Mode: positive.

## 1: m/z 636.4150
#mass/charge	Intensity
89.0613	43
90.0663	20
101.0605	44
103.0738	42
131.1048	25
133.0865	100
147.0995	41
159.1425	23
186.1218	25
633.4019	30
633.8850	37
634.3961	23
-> Small ions: 133.0865 C6H13O3+, 101.0605 C5H9O2+. Formula: undetermined. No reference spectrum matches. RT 6.7 min.

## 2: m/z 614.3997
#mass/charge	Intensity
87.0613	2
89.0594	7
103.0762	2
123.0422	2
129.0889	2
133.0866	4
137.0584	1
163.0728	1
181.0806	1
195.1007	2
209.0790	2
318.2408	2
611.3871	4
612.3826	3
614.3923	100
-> Small ions: 133.0866 C6H13O3+, 103.0762 C5H11O2+, 89.0594 C4H9O2+. Formula: undetermined. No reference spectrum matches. RT 6.7 min.

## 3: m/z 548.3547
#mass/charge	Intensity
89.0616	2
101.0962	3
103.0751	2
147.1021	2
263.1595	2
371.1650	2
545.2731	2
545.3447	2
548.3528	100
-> Best ion formula, uncertain: C24H55NO10P+. A better scan would help confirm this. RT 6.8 min.

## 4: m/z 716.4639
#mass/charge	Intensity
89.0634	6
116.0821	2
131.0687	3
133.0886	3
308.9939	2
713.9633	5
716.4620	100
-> Best ion formula, uncertain: C34H70NO12S+. RT 7.0 min.

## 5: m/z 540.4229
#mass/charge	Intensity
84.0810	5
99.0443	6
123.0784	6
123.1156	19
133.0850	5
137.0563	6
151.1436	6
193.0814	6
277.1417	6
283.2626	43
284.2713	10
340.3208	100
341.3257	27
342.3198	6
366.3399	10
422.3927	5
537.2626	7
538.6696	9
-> C31H58NO6+; most likely C31H57NO6 as [M+H]+. No structure assigned. Class: Fatty Acyls. (p = 0.78). RT 7.4 min.
Peaks:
- 84.0810: C5H10N+
- 99.0443: C5H7O2+
- 277.1417: C16H21O4+
- 283.2626: C18H35O2+
- 340.3208: C21H42NO2+
Chance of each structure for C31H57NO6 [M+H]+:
- CCCCCCCCCCCCCCCC(=O)OCCN1C(C)(C)CC(OC(=O)CCC(=O)O)CC1(C)C (in silico) (0.23)
- something else (0.77)

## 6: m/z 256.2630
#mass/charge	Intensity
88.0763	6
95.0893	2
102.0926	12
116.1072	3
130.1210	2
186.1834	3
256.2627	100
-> Composition C16H34NO+; not identified further. A better scan would help confirm this. RT 7.7 min.

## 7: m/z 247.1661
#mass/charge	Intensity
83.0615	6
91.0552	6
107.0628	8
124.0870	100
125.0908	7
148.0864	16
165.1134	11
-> Best ion formula, uncertain: C12H19N6+. (p = 0.74). RT 7.9 min.
Peaks:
- 91.0552: C7H7+
- 124.0870: C6H10N3+
- 148.0864: C8H10N3+
- 165.1134: C8H13N4+

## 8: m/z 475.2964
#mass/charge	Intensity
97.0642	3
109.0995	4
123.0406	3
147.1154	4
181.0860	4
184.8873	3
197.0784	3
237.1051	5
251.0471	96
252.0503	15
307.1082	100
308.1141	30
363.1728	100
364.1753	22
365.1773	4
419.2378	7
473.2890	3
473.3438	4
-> C28H44O4P+; most likely C28H43O4P as [M+H]+. No structure assigned. (p = 0.90). RT 8.0 min.
Peaks:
- 251.0471: C12H12O4P+
- 307.1082: C16H20O4P+
- 363.1728: C20H28O4P+
Chance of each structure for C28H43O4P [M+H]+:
- bis(2,4-ditert-butylphenyl) hydrogen phosphate, CC(C)(C)c1ccc(OP(=O)(O)Oc2ccc(C(C)(C)C)cc2C(C)(C)C)c(C(C)(C)C)c1 (0.30)
- bis(2,6-ditert-butylphenyl) hydrogen phosphate, CC(C)(C)c1cccc(C(C)(C)C)c1OP(=O)(O)Oc1c(C(C)(C)C)cccc1C(C)(C)C (0.07)
- CC(C)(C)CC(C)(C)c1ccc(OP(=O)(O)Oc2ccc(C(C)(C)CC(C)(C)C)cc2)cc1 (0.04)
- bis(3,5-ditert-butylphenyl) hydrogen phosphate, CC(C)(C)c1cc(OP(=O)(O)Oc2cc(C(C)(C)C)cc(C(C)(C)C)c2)cc(C(C)(C)C)c1 (0.03)
- something else (0.56)

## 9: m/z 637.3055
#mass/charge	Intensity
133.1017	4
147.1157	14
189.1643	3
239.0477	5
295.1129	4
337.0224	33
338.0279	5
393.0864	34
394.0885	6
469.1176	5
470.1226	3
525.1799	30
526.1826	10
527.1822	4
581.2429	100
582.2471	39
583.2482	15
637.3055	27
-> Best ion formula, uncertain: C33H51O8P2+. (p = 0.58). RT 8.2 min.
Peaks:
- 147.1157: C11H15+
- 295.1129: C22H15O+
- 337.0224: C11H15O8P2+
- 393.0864: C15H23O8P2+
- 469.1176: C21H27O8P2+
- 525.1799: C25H35O8P2+
- 581.2429: C29H43O8P2+
- 637.3055: C33H51O8P2+ precursor
Chance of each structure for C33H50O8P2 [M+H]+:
- CC(C)(C)c1ccc(OP2(=O)OCC3(CO2)COP(=O)(Oc2ccc(C(C)(C)C)cc2C(C)(C)C)OC3)c(C(C)(C)C)c1 (0.47)
- something else (0.53)

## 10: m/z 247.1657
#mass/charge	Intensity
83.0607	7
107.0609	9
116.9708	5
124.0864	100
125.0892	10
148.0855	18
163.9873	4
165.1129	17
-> Best ion formula, uncertain: C12H19N6+. (p = 0.74). RT 8.5 min.
Peaks:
- 83.0607: C4H7N2+
- 107.0609: C6H7N2+
- 124.0864: C6H10N3+
- 165.1129: C8H13N4+

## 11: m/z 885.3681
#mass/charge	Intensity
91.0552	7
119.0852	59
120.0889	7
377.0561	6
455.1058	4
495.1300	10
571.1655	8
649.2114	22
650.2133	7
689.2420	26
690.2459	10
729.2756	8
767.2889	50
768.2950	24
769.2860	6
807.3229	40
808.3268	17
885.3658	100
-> Precursor loses C6H6 to 807.3229. Small ions: 119.0852 C9H11+, 91.0552 C7H7+. Formula: undetermined. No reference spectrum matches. RT 9.0 min.

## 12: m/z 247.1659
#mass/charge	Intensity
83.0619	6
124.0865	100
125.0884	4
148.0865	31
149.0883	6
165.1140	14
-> Best ion formula, uncertain: C12H19N6+. (p = 0.74). RT 9.0 min.
Peaks:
- 124.0865: C6H10N3+
- 148.0865: C8H10N3+
- 165.1140: C8H13N4+

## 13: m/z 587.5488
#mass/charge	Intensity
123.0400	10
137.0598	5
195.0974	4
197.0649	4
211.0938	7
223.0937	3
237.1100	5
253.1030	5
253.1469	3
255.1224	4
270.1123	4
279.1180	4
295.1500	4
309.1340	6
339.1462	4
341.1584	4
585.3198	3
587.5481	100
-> Best ion formula, uncertain: C36H72N2NaO2+. This ion alone may not settle the call. RT 9.0 min.

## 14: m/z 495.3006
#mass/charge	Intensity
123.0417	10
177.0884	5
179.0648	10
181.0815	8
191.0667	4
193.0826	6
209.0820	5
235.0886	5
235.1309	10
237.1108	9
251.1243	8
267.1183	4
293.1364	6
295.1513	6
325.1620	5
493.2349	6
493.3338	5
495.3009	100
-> Best ion formula, uncertain: C29H45NaO3P+. This ion alone may not settle the call. RT 9.1 min.

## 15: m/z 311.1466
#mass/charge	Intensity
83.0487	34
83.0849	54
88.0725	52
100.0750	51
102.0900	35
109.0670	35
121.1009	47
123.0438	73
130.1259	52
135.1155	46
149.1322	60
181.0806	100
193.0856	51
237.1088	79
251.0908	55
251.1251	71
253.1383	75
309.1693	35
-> Best ion formula, uncertain: C14H24NaO6+. A better scan would help confirm this. RT 9.2 min.

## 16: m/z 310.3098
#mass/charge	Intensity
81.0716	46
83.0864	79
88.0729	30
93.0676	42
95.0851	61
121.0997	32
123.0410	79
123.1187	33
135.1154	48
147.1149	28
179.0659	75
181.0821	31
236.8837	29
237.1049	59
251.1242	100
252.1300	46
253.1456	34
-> Best ion formula, uncertain: C20H40NO+. May be an in-source fragment. Some main peaks are unassigned, so the spectrum may be mixed. RT 9.2 min.

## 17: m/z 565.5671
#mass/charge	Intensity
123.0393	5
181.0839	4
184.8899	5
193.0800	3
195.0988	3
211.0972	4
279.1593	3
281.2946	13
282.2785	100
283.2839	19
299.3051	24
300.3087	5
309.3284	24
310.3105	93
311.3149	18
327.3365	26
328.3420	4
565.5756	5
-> Likely N-[2-(hexadecanoylamino)ethyl]octadecanamide, CCCCCCCCCCCCCCCCCC(=O)NCCNC(=O)CCCCCCCCCCCCCCC or a close isomer (C36H72N2O2, [M+H]+). (p = 0.72). RT 9.2 min.
Peaks:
- 281.2946: C18H37N2+
- 282.2785: C18H36NO+
- 299.3051: C18H39N2O+
- 309.3284: C20H41N2+
- 310.3105: C20H40NO+
- 327.3365: C20H43N2O+
Chance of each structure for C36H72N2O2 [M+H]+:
- N-[2-(hexadecanoylamino)ethyl]octadecanamide, CCCCCCCCCCCCCCCCCC(=O)NCCNC(=O)CCCCCCCCCCCCCCC (0.72)
- something else (0.28)

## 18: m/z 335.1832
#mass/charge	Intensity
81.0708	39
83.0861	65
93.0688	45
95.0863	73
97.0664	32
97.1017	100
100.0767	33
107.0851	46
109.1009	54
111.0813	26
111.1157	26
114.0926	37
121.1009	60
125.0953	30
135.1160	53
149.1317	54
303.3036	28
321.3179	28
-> Best ion formula, uncertain: C14H27N2O7+. This spectrum alone may not be enough to confirm it. (p = 0.73). RT 9.4 min.
Peaks:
- 81.0708: C6H9+
- 83.0861: C6H11+
- 93.0688: C7H9+
- 95.0863: C7H11+
- 97.1017: C7H13+
- 100.0767: C5H10NO+
- 107.0851: C8H11+
- 109.1009: C8H13+
- 111.0813: C7H11O+
- 111.1157: C8H15+
- 121.1009: C9H13+
- 125.0953: C8H13O+
- 135.1160: C10H15+
- 149.1317: C11H17+

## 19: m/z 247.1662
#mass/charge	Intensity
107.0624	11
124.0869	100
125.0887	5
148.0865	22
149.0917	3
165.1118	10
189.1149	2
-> Best ion formula, uncertain: C12H19N6+. (p = 0.74). RT 9.5 min.
Peaks:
- 124.0869: C6H10N3+
- 148.0865: C8H10N3+

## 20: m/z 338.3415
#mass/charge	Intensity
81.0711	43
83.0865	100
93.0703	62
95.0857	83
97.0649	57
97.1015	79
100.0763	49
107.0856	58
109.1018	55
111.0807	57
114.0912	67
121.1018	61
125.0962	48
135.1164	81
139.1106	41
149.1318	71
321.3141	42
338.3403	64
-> C22H44NO+; most likely C22H43NO as [M+H]+. No structure assigned. Class: Fatty Acyls. (p = 0.96). RT 9.6 min.
Peaks:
- 83.0865: C6H11+
- 93.0703: C7H9+
- 95.0857: C7H11+
- 97.0649: C6H9O+
- 97.1015: C7H13+
- 100.0763: C5H10NO+
- 107.0856: C8H11+
- 109.1018: C8H13+
- 111.0807: C7H11O+
- 114.0912: C6H12NO+
- 121.1018: C9H13+
- 125.0962: C8H13O+
- 135.1164: C10H15+
- 149.1318: C11H17+
- 321.3141: C22H41O+
- 338.3403: C22H44NO+ precursor

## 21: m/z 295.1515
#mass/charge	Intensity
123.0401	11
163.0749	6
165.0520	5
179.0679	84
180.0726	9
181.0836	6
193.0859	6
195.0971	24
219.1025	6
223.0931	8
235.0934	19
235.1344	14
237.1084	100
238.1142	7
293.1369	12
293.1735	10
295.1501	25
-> Best ion formula, uncertain: C14H24NaO5+. (p = 0.80). RT 9.7 min.
Peaks:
- 165.0520: C7H10NaO3+
- 179.0679: C8H12NaO3+
- 181.0836: C8H14NaO3+
- 193.0859: C11H13O3+
- 223.0931: C10H16NaO4+
- 235.0934: C11H16NaO4+
- 235.1344: C14H19O3+
- 237.1084: C11H18NaO4+
- 295.1501: C14H24NaO5+ precursor
Chance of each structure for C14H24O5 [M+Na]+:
- 1,2-bis[(4S)-2,2-dimethyl-1,3-dioxolan-4-yl]but-3-en-2-ol, C=CC(O)(CC1COC(C)(C)O1)C1COC(C)(C)O1 (0.16)
- something else (0.84)

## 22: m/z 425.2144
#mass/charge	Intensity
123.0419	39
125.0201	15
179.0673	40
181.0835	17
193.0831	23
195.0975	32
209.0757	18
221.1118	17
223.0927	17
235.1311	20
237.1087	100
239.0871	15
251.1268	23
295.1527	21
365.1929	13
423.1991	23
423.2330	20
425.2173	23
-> C20H34NaO8+; most likely C20H34O8 as [M+Na]+. No structure assigned. (p = 0.89). RT 9.9 min.
Peaks:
- 123.0419: C5H8NaO2+
- 125.0201: C4H6NaO3+
- 179.0673: C8H12NaO3+
- 181.0835: C8H14NaO3+
- 193.0831: C9H14NaO3+
- 223.0927: C10H16NaO4+
- 235.1311: C12H20NaO3+
- 237.1087: C11H18NaO4+
- 365.1929: C18H30NaO6+
- 425.2173: C20H34NaO8+ precursor

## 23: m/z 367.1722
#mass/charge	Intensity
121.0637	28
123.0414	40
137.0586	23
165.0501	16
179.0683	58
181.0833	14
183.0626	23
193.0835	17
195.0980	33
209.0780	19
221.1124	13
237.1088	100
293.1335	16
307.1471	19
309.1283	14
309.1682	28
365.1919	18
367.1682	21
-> C17H28NaO7+; most likely C17H28O7 as [M+Na]+. No structure assigned. A better scan would help confirm this. (p = 0.76). RT 10.1 min.
Peaks:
- 121.0637: C8H9O+
- 123.0414: C5H8NaO2+
- 137.0586: C8H9O2+
- 179.0683: C8H12NaO3+
- 181.0833: C8H14NaO3+
- 183.0626: C7H12NaO4+
- 193.0835: C9H14NaO3+
- 195.0980: C9H16NaO3+
- 209.0780: C9H14NaO4+
- 237.1088: C11H18NaO4+
- 367.1682: C17H28NaO7+ precursor

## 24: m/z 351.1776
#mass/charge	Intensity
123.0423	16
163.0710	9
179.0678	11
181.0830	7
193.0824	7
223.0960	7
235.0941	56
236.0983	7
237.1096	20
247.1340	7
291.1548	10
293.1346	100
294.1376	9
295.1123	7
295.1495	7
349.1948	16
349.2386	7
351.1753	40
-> C17H28NaO6+; most likely C17H28O6 as [M+Na]+. No structure assigned. (p = 0.82). RT 10.1 min.
Peaks:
- 123.0423: C5H8NaO2+
- 179.0678: C8H12NaO3+
- 181.0830: C8H14NaO3+
- 193.0824: C9H14NaO3+
- 223.0960: C12H15O4+
- 235.0941: C11H16NaO4+
- 237.1096: C11H18NaO4+
- 247.1340: C15H19O3+
- 291.1548: C15H24NaO4+
- 293.1346: C14H22NaO5+
- 295.1495: C14H24NaO5+
- 351.1753: C17H28NaO6+ precursor

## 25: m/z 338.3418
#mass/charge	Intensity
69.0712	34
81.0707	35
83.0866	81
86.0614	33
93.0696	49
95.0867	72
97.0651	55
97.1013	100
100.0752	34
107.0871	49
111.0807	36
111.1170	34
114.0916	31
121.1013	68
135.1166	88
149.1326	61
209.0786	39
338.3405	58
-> C22H44NO+; most likely C22H43NO as [M+H]+. No structure assigned. (p = 0.93). RT 10.2 min.
Peaks:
- 81.0707: C6H9+
- 83.0866: C6H11+
- 93.0696: C7H9+
- 97.0651: C6H9O+
- 97.1013: C7H13+
- 100.0752: C5H10NO+
- 111.0807: C7H11O+
- 111.1170: C8H15+
- 114.0916: C6H12NO+
- 121.1013: C9H13+
- 135.1166: C10H15+
- 149.1326: C11H17+
- 338.3405: C22H44NO+ precursor

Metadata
Sample origin: Ceratotherium simum simum
Mass spectrometer: maXis
Preparation in this study: Serum extracted with methanol; C18 reversed-phase UHPLC on Bruker maXis Q-TOF, positive mode LC-MS/MS.
Extract: methanol
Treatment: undigested
Material: serum
Dataset: SD Zoo - Rhino serum - 2020
Accession: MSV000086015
